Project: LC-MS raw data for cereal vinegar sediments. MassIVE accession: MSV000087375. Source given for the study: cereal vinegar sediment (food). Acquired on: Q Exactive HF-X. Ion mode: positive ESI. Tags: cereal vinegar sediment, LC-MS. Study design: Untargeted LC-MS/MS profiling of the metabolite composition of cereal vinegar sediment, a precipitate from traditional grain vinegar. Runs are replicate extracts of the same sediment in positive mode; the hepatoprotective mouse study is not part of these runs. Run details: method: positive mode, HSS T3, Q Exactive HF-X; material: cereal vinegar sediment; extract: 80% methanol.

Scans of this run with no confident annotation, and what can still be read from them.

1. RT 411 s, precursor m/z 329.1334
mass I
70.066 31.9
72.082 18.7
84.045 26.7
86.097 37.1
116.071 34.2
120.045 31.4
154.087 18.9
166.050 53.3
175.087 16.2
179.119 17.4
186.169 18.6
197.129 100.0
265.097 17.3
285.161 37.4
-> By mass alone: 154.087 C8H12NO2+, 116.071 C5H10NO2+, 86.097 C5H12N+, 84.045 C4H6NO+, 72.082 C4H10N+, 70.066 C4H8N+. Commonly read as 86.097 (leucine or isoleucine immonium), 84.045 (glutamate or glutamine fragment), 70.066 (proline immonium), though other structures fit.

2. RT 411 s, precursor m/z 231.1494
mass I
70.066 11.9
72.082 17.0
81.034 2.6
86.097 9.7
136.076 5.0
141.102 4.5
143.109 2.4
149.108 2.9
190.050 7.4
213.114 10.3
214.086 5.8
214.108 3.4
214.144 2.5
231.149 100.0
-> By mass alone: 149.108 C9H13N2+, 136.076 C8H10NO+, 86.097 C5H12N+, 81.034 C5H5O+, 72.082 C4H10N+, 70.066 C4H8N+. Commonly read as 136.076 (tyrosine immonium), 86.097 (leucine or isoleucine immonium), 70.066 (proline immonium), though other structures fit.

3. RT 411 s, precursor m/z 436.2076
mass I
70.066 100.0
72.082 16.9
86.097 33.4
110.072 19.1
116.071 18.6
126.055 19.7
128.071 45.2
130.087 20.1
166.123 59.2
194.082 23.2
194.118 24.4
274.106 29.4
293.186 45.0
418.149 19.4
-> C21H30N3O7+; most likely C21H29N3O7 as [M+H]+. No structure assigned.
Peak assignments: 70.066 C4H8N+ | 72.082 C4H10N+ | 86.097 C5H12N+ | 110.072 C5H8N3+ | 116.071 C5H10NO2+ | 126.055 C6H8NO2+ | 128.071 C6H10NO2+ | 130.087 C6H12NO2+ | 166.123 C10H16NO+ | 194.082 C10H12NO3+ | 194.118 C11H16NO2+ | 274.106 C12H18O7+• | 293.186 C16H25N2O3+

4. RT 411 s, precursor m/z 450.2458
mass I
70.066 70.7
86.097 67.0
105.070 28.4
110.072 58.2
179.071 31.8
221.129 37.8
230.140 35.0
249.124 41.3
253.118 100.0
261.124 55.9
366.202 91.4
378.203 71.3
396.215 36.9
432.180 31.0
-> By mass alone: 110.072 C5H8N3+, 105.070 C8H9+, 86.097 C5H12N+, 70.066 C4H8N+. Commonly read as 110.072 (histidine immonium), 86.097 (leucine or isoleucine immonium), 70.066 (proline immonium), though other structures fit.

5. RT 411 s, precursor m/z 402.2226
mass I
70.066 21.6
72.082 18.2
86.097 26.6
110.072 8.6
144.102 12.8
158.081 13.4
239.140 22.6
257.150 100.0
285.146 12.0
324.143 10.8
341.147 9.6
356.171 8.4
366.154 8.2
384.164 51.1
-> Best ion formula, uncertain: C18H32N3O7+. This ion alone may not settle the call.
Peak assignments: 70.066 C4H8N+ | 72.082 C4H10N+ | 86.097 C5H12N+ | 110.072 C5H8N3+ | 144.102 C7H14NO2+ | 158.081 C7H12NO3+ | 239.140 C12H19N2O3+ | 257.150 C12H21N2O4+ | 285.146 C13H21N2O5+ | 356.171 C17H26NO7+ (CH6N2 lost)

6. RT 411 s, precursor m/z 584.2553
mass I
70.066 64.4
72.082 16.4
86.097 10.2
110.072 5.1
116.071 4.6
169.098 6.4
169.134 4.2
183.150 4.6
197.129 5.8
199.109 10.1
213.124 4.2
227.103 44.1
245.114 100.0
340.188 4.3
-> C25H38N5O11+; most likely C25H37N5O11 as [M+H]+. No structure assigned.
Peak assignments: 70.066 C4H8N+ | 72.082 C4H10N+ | 86.097 C5H12N+ | 110.072 C5H8N3+ | 116.071 C5H10NO2+ | 169.098 C8H13N2O2+ | 169.134 C9H17N2O+ | 183.150 C10H19N2O+ | 197.129 C10H17N2O2+ | 199.109 C9H15N2O3+ | 213.124 C10H17N2O3+ | 227.103 C10H15N2O4+ | 245.114 C10H17N2O5+ | 340.188 C16H26N3O5+

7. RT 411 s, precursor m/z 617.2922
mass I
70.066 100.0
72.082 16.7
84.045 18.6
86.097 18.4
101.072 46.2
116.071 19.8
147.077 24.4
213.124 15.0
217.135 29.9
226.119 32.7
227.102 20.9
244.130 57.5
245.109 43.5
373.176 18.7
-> C29H41N6O9+; most likely C29H40N6O9 as [M+H]+. No structure assigned.
Peak assignments: 70.066 C4H8N+ | 72.082 C4H10N+ | 84.045 C4H6NO+ | 86.097 C5H12N+ | 101.072 C4H9N2O+ | 116.071 C5H10NO2+ | 147.077 C5H11N2O3+ | 213.124 C10H17N2O3+ | 217.135 C13H17N2O+ | 226.119 C10H16N3O3+ | 244.130 C10H18N3O4+ | 245.109 C17H13N2+

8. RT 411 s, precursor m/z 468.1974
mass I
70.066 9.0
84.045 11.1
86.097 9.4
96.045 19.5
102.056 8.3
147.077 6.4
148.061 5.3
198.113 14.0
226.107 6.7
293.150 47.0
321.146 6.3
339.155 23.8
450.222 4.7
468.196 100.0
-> By mass alone: 147.077 C5H11N2O3+, 102.056 C4H8NO2+, 96.045 C5H6NO+, 86.097 C5H12N+, 84.045 C4H6NO+, 70.066 C4H8N+. Commonly read as 86.097 (leucine or isoleucine immonium), 84.045 (glutamate or glutamine fragment), 70.066 (proline immonium), though other structures fit.

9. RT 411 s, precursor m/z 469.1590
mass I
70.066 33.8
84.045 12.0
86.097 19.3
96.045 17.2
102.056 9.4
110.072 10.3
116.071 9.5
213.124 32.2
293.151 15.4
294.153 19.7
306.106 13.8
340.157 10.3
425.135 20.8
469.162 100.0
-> By mass alone: 116.071 C5H10NO2+, 110.072 C5H8N3+, 102.056 C4H8NO2+, 96.045 C5H6NO+, 86.097 C5H12N+, 84.045 C4H6NO+, 70.066 C4H8N+. Commonly read as 110.072 (histidine immonium), 86.097 (leucine or isoleucine immonium), 84.045 (glutamate or glutamine fragment), though other structures fit.

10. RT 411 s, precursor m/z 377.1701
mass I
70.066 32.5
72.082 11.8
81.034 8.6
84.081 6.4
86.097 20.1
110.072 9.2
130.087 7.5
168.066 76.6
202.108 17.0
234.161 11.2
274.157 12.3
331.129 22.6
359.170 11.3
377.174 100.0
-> Best ion formula, uncertain: C19H25N2O6+.
Peak assignments: 70.066 C4H8N+ | 72.082 C4H10N+ | 81.034 C5H5O+ | 84.081 C5H10N+ | 86.097 C5H12N+ | 130.087 C6H12NO2+ | 168.066 C8H10NO3+ | 202.108 C9H16NO4+ | 274.157 C17H22O3+• | 331.129 C17H19N2O5+ (C2H6O lost) | 377.174 C19H25N2O6+ (precursor)
Possible structures for C19H24N2O6 [M+H]+ (probability): COc1ccc(CCNC(=O)Cn2cc(OC)c(=O)cc2CO)cc1OC 0.20 | other 0.80

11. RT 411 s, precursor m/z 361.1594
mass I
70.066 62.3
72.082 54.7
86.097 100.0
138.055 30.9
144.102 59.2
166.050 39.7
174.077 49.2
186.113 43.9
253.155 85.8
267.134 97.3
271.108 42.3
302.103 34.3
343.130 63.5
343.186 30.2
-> By mass alone: 144.102 C7H14NO2+, 138.055 C7H8NO2+, 86.097 C5H12N+, 72.082 C4H10N+, 70.066 C4H8N+. Commonly read as 86.097 (leucine or isoleucine immonium), 70.066 (proline immonium), though other structures fit.

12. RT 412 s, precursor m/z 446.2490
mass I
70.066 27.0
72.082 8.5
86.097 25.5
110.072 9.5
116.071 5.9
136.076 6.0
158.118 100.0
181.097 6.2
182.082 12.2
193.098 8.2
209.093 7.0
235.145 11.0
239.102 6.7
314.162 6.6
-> By mass alone: 158.118 C8H16NO2+, 116.071 C5H10NO2+, 110.072 C5H8N3+, 86.097 C5H12N+, 72.082 C4H10N+, 70.066 C4H8N+. Commonly read as 86.097 (leucine or isoleucine immonium), 70.066 (proline immonium), though other structures fit. Ranked ion formulas (unconfirmed): C20H36N3O8+ 0.25.

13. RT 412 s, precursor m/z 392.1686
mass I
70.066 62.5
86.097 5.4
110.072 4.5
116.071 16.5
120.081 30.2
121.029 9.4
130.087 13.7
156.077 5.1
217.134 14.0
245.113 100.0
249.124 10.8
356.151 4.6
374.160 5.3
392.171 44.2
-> By mass alone: 156.077 C6H10N3O2+, 130.087 C6H12NO2+, 120.081 C8H10N+, 116.071 C5H10NO2+, 86.097 C5H12N+, 70.066 C4H8N+. Commonly read as 120.081 (phenylalanine immonium), 70.066 (proline immonium), though other structures fit.

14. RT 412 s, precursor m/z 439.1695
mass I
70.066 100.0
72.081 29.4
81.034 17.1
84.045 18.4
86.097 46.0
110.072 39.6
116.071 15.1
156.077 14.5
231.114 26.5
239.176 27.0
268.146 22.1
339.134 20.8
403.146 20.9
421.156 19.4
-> By mass alone: 156.077 C6H10N3O2+, 116.071 C5H10NO2+, 110.072 C5H8N3+, 86.097 C5H12N+, 84.045 C4H6NO+, 81.034 C5H5O+, 72.081 C4H10N+, 70.066 C4H8N+. Commonly read as 110.072 (histidine immonium), 86.097 (leucine or isoleucine immonium), 84.045 (glutamate or glutamine fragment), though other structures fit.

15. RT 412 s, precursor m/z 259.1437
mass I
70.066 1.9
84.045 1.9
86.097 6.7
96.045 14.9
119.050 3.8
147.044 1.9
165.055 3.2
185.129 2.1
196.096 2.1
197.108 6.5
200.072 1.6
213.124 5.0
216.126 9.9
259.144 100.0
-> Best ion formula, uncertain: C15H19N2O2+. This ion alone may not settle the call.
Peak assignments: 70.066 C4H8N+ | 84.045 C4H6NO+ | 86.097 C5H12N+ | 96.045 C5H6NO+ | 119.050 C8H7O+ | 147.044 C9H7O2+ | 197.108 C13H13N2+ (C2H6O2 lost) | 200.072 C12H10NO2+ (C3H9N lost) | 216.126 C13H16N2O+• | 259.144 C15H19N2O2+ (precursor)

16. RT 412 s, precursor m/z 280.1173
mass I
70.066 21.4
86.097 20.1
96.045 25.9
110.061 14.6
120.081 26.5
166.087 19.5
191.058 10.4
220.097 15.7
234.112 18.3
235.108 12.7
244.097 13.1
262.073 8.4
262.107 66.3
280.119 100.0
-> Best ion formula, uncertain: C14H18NO5+.
Peak assignments: 70.066 C4H8N+ | 86.097 C5H12N+ | 96.045 C5H6NO+ | 110.061 C6H8NO+ | 120.081 C8H10N+ | 166.087 C9H12NO2+ | 220.097 C12H14NO3+ (C2H4O2 lost) | 244.097 C14H14NO3+ (2 H2O lost) | 280.119 C14H18NO5+ (precursor)

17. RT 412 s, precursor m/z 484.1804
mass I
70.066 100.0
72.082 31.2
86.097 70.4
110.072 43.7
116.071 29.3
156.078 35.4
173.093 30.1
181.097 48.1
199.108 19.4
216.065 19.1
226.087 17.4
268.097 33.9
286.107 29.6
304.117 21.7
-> By mass alone: 173.093 C7H13N2O3+, 156.078 C6H10N3O2+, 116.071 C5H10NO2+, 110.072 C5H8N3+, 86.097 C5H12N+, 72.082 C4H10N+, 70.066 C4H8N+. Commonly read as 110.072 (histidine immonium), 86.097 (leucine or isoleucine immonium), 70.066 (proline immonium), though other structures fit.

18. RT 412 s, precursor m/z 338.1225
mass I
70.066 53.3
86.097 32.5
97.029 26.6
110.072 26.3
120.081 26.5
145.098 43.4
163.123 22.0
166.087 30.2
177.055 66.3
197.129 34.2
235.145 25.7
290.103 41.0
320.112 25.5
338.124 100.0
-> Best ion formula, uncertain: C16H20NO7+. A better scan would help confirm this.
Peak assignments: 70.066 C4H8N+ | 86.097 C5H12N+ | 97.029 C5H5O2+ | 120.081 C8H10N+ | 166.087 C9H12NO2+ | 177.055 C10H9O3+ | 290.103 C15H16NO5+ (CH4O2 lost) | 338.124 C16H20NO7+ (precursor)

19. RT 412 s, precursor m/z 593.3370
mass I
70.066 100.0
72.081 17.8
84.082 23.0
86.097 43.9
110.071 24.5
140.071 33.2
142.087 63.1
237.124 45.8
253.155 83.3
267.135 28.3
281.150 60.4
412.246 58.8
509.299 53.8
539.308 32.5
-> Precursor loses 3 H2O to 539.308. By mass alone: 142.087 C7H12NO2+, 140.071 C7H10NO2+, 110.071 C5H8N3+, 86.097 C5H12N+, 84.082 C5H10N+, 72.081 C4H10N+, 70.066 C4H8N+. Commonly read as 110.071 (histidine immonium), 86.097 (leucine or isoleucine immonium), 84.082 (lysine or pipecolate immonium), though other structures fit.

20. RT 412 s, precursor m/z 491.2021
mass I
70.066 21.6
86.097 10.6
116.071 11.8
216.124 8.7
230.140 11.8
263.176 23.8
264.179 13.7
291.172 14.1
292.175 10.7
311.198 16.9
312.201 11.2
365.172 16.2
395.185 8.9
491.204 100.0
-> By mass alone: 116.071 C5H10NO2+, 86.097 C5H12N+, 70.066 C4H8N+. Commonly read as 86.097 (leucine or isoleucine immonium), 70.066 (proline immonium), though other structures fit.

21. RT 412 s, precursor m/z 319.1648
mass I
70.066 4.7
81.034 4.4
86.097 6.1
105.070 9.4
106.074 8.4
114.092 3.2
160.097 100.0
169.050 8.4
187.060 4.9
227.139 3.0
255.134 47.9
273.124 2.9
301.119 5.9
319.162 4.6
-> Best ion formula, uncertain: C17H23N2O4+. This ion alone may not settle the call.
Peak assignments: 70.066 C4H8N+ | 81.034 C5H5O+ | 86.097 C5H12N+ | 105.070 C8H9+ | 160.097 C7H14NO3+ | 169.050 C8H9O4+ | 255.134 C12H19N2O4+ (C5H4 lost)

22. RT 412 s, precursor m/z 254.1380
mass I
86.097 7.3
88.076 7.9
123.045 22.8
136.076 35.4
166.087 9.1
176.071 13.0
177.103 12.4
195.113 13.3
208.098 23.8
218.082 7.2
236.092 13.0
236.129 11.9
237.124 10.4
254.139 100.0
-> C13H20NO4+; most likely C13H19NO4 as [M+H]+. No structure assigned.
Peak assignments: 86.097 C5H12N+ | 88.076 C4H10NO+ | 123.045 C7H7O2+ | 136.076 C8H10NO+ | 166.087 C9H12NO2+ (C4H8O2 lost) | 176.071 C10H10NO2+ (C3H10O2 lost) | 208.098 C11H14NO3+ (C2H6O lost) | 236.129 C13H18NO3+ (H2O lost) | 254.139 C13H20NO4+ (precursor)

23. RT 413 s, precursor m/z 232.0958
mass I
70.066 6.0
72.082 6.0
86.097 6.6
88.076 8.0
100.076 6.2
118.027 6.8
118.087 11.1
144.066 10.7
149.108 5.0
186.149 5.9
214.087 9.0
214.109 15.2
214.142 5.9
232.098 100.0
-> Precursor loses H2O to 214.087. By mass alone: 144.066 C6H10NO3+, 118.087 C5H12NO2+, 100.076 C5H10NO+, 88.076 C4H10NO+, 86.097 C5H12N+, 72.082 C4H10N+, 70.066 C4H8N+. Commonly read as 86.097 (leucine or isoleucine immonium), 70.066 (proline immonium), though other structures fit.

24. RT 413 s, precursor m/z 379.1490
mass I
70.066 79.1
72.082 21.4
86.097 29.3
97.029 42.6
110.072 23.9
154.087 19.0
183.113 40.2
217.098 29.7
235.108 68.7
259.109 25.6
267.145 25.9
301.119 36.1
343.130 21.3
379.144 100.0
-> Likely metal adduct ion.

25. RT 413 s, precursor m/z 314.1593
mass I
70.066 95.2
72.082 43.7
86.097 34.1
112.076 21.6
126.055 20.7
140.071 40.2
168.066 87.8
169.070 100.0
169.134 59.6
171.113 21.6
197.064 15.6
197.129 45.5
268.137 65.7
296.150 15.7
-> Precursor loses H2O to 296.150. By mass alone: 171.113 C8H15N2O2+, 169.134 C9H17N2O+, 168.066 C8H10NO3+, 140.071 C7H10NO2+, 126.055 C6H8NO2+, 112.076 C6H10NO+, 86.097 C5H12N+, 72.082 C4H10N+, 70.066 C4H8N+. Commonly read as 86.097 (leucine or isoleucine immonium), 70.066 (proline immonium), though other structures fit.

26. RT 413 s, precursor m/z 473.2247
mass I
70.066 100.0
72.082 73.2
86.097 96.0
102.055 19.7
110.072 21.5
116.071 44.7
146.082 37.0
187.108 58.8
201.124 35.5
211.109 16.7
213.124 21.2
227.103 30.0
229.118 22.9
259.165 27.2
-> By mass alone: 146.082 C6H12NO3+, 116.071 C5H10NO2+, 110.072 C5H8N3+, 102.055 C4H8NO2+, 86.097 C5H12N+, 72.082 C4H10N+, 70.066 C4H8N+. Commonly read as 110.072 (histidine immonium), 86.097 (leucine or isoleucine immonium), 70.066 (proline immonium), though other structures fit.

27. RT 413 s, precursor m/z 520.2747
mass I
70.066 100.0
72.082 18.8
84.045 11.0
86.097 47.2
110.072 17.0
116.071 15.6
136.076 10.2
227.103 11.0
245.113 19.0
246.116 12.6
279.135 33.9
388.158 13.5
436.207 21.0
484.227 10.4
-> By mass alone: 116.071 C5H10NO2+, 110.072 C5H8N3+, 86.097 C5H12N+, 84.045 C4H6NO+, 72.082 C4H10N+, 70.066 C4H8N+. Commonly read as 110.072 (histidine immonium), 86.097 (leucine or isoleucine immonium), 70.066 (proline immonium), though other structures fit.

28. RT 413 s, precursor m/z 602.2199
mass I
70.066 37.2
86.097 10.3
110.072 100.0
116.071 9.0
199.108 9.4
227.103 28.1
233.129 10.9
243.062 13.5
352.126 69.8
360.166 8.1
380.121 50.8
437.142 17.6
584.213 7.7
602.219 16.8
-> By mass alone: 116.071 C5H10NO2+, 110.072 C5H8N3+, 86.097 C5H12N+, 70.066 C4H8N+. Commonly read as 110.072 (histidine immonium), 70.066 (proline immonium), though other structures fit.

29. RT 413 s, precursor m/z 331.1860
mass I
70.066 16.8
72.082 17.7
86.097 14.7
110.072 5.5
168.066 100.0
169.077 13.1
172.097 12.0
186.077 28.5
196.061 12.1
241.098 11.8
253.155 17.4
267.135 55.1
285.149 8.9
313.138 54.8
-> By mass alone: 172.097 C8H14NO3+, 168.066 C8H10NO3+, 110.072 C5H8N3+, 86.097 C5H12N+, 72.082 C4H10N+, 70.066 C4H8N+. Commonly read as 70.066 (proline immonium), though other structures fit.
